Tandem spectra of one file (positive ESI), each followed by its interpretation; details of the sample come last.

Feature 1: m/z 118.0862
100.074 1150, 101.059 1372 "C5H9O2+ (loss of NH3)", 118.087 9999 "precursor"
Result: Tentative composition C5H12NO2+. This scan alone may not settle the call. Confidence 0.56. Retention time: 14.5 min.

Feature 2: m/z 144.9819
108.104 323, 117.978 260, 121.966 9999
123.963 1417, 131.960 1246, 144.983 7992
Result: Reads as inorganic or metal-containing ion. Confidence 0.80. Retention time: 14.5 min.

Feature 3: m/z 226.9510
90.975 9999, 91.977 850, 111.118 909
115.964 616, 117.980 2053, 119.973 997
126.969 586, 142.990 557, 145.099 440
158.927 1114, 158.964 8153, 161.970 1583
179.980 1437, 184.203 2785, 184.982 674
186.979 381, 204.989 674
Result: Reads as inorganic or metal-containing ion. Confidence 0.80. Retention time: 14.5 min.

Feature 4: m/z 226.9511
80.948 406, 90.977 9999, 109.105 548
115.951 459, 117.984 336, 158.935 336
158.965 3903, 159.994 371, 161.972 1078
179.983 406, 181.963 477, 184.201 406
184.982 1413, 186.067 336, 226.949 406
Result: Reads as inorganic or metal-containing ion. Confidence 0.80. Retention time: 14.5 min.

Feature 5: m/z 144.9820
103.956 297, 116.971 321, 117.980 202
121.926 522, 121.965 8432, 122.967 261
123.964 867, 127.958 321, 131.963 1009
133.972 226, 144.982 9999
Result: Reads as inorganic or metal-containing ion. Confidence 0.80. Retention time: 14.5 min.

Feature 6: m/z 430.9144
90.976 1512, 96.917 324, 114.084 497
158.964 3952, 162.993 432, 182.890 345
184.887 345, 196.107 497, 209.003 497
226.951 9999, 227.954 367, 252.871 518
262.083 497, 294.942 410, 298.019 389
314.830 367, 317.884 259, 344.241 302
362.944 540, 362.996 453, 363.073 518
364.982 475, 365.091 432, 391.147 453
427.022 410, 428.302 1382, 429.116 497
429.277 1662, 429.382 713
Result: Reads as inorganic or metal-containing ion. Confidence 0.80. Retention time: 14.5 min.

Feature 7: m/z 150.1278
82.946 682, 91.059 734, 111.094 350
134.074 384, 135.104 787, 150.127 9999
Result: Ion formula C10H16N+; adduct and structure open. Retention time: 14.6 min.

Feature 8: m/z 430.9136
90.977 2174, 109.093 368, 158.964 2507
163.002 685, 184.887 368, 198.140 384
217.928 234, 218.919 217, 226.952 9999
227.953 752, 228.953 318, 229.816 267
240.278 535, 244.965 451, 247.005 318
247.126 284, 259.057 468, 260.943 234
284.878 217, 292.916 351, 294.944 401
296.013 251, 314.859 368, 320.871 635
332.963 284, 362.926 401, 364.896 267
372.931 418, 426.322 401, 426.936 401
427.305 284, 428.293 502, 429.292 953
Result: Reads as inorganic or metal-containing ion. Confidence 0.80. Retention time: 14.6 min.

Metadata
Species: Mus musculus
Acquired on: maXis
Material: cecum
Title: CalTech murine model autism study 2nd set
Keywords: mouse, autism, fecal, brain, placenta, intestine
